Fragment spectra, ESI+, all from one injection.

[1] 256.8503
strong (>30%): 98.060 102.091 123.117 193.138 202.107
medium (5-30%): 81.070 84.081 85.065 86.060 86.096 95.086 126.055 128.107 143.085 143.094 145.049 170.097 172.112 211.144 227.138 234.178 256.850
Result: Formula: undetermined. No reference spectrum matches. Retention 2.1 min.

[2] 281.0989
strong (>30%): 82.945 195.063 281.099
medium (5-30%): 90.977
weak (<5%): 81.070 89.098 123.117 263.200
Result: Best ion formula, uncertain: C12H18NaO6+. This scan alone may not settle the call. Retention 3.2 min.

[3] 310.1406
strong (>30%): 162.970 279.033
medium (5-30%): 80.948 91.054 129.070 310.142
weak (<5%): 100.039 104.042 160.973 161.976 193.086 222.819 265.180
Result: Fragments with one fitting formula: 129.070 C10H9+, 91.054 C7H7+. Formula: undetermined. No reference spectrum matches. Retention 3.6 min.

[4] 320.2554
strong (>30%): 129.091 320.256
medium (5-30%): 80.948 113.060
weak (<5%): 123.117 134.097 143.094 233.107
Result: Ion C18H35NNaO2+, likely [M+Na]+ of C18H35NO2; structure open. This ion alone may not settle the call. Estimated probability 0.83. Retention 4.4 min.
Peaks:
- 113.060: C6H9O2+
- 123.117: C9H15+ loss of C9H20NNaO2
- 129.091: C7H13O2+ loss of C11H22NNa
- 134.097: C9H12N+ loss of C9H23NaO2
- 320.256: precursor

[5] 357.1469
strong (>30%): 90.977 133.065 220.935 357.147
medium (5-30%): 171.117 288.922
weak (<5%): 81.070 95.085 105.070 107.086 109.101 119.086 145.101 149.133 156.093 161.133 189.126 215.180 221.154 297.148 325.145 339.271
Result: Fragments with one fitting formula: 171.117 C13H15+, 145.101 C11H13+, 107.086 C8H11+. Formula: undetermined. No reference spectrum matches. Retention 4.6 min.

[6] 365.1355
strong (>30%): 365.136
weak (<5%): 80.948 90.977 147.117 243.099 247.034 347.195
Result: Best ion formula, uncertain: C20H22NaO5+. Estimated probability 0.74. Retention 5.3 min.
Peaks:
- 147.117: C11H15+
- 243.099: C13H16NaO3+ loss of C7H6O2
- 365.136: precursor

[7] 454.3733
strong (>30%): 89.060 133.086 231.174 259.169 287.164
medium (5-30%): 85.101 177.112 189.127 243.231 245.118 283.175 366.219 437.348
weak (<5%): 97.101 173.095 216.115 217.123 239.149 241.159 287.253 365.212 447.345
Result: Composition C23H52NO7+; not identified further. This scan alone may not settle the call. Estimated probability 0.95. Retention 5.5 min.
Peaks:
- 85.101: C6H13+
- 89.060: C4H9O2+
- 133.086: C6H13O3+
- 177.112: C8H17O4+
- 189.127: C13H17O+
- 231.174: C16H23O+
- 243.231: C15H31O2+
- 283.175: C12H27O7+ loss of C11H25N
- 437.348: C23H49O7+ loss of NH3

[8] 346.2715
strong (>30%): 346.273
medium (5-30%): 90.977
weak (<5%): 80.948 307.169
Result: Composition C20H37NNaO2+; not identified further. This ion alone may not settle the call. Retention 5.7 min.

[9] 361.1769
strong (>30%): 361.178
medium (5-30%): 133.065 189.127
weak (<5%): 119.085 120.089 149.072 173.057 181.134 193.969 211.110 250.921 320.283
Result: Best ion formula, uncertain: C22H26NaO3+. Estimated probability 0.61. Retention 6.0 min.
Peaks:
- 133.065: C9H9O+
- 189.127: C13H17O+ loss of C9H9NaO2
- 361.178: precursor

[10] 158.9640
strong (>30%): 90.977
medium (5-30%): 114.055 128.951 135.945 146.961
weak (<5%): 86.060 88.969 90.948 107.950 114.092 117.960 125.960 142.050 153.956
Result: Likely inorganic or metal-containing ion. Estimated probability 0.80. Retention 6.2 min.

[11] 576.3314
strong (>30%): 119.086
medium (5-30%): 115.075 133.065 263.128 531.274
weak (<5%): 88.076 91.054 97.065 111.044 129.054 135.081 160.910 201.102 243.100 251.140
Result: Candidate ion formulas, none certain: C35H46NO6+ 0.73. Assuming C35H46NO6+: fragments: 531.274 C33H39O6+, 263.128 C15H19O4+, 133.065 C9H9O+, 119.086 C9H11+, 115.075 C6H11O2+. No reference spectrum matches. Retention 6.5 min.

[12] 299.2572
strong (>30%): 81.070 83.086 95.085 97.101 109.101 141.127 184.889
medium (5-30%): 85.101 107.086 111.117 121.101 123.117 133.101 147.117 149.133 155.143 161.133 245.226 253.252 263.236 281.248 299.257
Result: Ion C18H35O3+, likely [M+H]+ of C18H34O3; structure open. Estimated probability 0.80. Retention 6.8 min.
Possible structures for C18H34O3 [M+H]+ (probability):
- 0.31 FA 18:1+1O, CCCCCCCCC1OC1CCCCCCCC(=O)O
- 0.05 10-Oxooctadecanoic acid, CCCCCCCCC(=O)CCCCCCCCC(=O)O
- 0.04 12-Oxooctadecanoic acid, CCCCCCC(=O)CCCCCCCCCCC(=O)O
- 0.60 other
Peaks:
- 81.070: C6H9+
- 83.086: C6H11+
- 85.101: C6H13+
- 95.085: C7H11+
- 97.101: C7H13+
- 107.086: C8H11+ loss of C10H24O3
- 109.101: C8H13+ loss of C10H22O3
- 111.117: C8H15+ loss of C10H20O3
- 121.101: C9H13+ loss of C9H22O3
- 123.117: C9H15+ loss of C9H20O3
- 133.101: C10H13+ loss of C8H22O3
- 141.127: C9H17O+ loss of C9H18O2
- 147.117: C11H15+ loss of C7H20O3
- 149.133: C11H17+ loss of C7H18O3
- 155.143: C10H19O+ loss of C8H16O2
- 161.133: C12H17+ loss of C6H18O3
- 245.226: C18H29+ loss of 3 H2O
- 253.252: C17H33O+ loss of CH2O2
- 263.236: C18H31O+ loss of 2 H2O
- 281.248: C18H33O2+ loss of H2O
- 299.257: precursor

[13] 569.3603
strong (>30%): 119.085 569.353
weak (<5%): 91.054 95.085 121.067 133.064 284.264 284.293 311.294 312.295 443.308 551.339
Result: Fragments with one fitting formula: 119.085 C9H11+. Candidate ion formulas, none certain: C31H54O7P+ 0.37. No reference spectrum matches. Retention 7.1 min.

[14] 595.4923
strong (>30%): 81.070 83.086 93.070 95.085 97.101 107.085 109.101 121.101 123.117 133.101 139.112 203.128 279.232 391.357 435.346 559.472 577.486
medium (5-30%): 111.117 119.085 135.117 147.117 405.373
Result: Ion C36H67O6+, likely [M+H]+ of C36H66O6; structure open. Likely class: Fatty Acyls. Estimated probability 0.81. Retention 7.2 min.
Peaks:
- 81.070: C6H9+
- 83.086: C6H11+
- 93.070: C7H9+
- 95.085: C7H11+
- 97.101: C7H13+
- 107.085: C8H11+
- 109.101: C8H13+
- 111.117: C8H15+
- 119.085: C9H11+
- 121.101: C9H13+
- 123.117: C9H15+
- 133.101: C10H13+
- 135.117: C10H15+
- 139.112: C9H15O+
- 147.117: C11H15+
- 203.128: C10H19O4+
- 279.232: C18H31O2+
- 391.357: C26H47O2+
- 405.373: C27H49O2+ loss of C9H18O4
- 435.346: C27H47O4+ loss of C9H20O2
- 559.472: C36H63O4+ loss of 2 H2O

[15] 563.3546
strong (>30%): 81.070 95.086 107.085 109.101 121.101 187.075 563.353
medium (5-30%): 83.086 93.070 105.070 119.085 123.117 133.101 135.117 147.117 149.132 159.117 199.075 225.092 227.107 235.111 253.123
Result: Candidate ion formulas, none certain: C30H52NaO8+ 0.63; C27H51N2O10+ 0.10. If right, neutral C30H52O8, [M+Na]+. Assuming C30H52NaO8+: fragments: 253.123 C17H17O2+, 235.111 C17H15O+, 227.107 C15H15O2+, 225.092 C15H13O2+, 199.075 C13H11O2+, 187.075 C12H11O2+, 159.117 C12H15+, 149.132 C11H17+, 147.117 C11H15+, 135.117 C10H15+, 133.101 C10H13+, 123.117 C9H15+, 121.101 C9H13+, 119.085 C9H11+, 109.101 C8H13+, 107.085 C8H11+, 105.070 C8H9+, 95.086 C7H11+, 93.070 C7H9+, 83.086 C6H11+, 81.070 C6H9+. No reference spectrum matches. Retention 7.4 min.

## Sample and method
Sample origin: Homo sapiens
Instrument: Q Exactive
Sample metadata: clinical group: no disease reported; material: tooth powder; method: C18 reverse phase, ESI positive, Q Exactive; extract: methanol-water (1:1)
Project: phase2 1000 teeth
Tags: Teeth, Stains
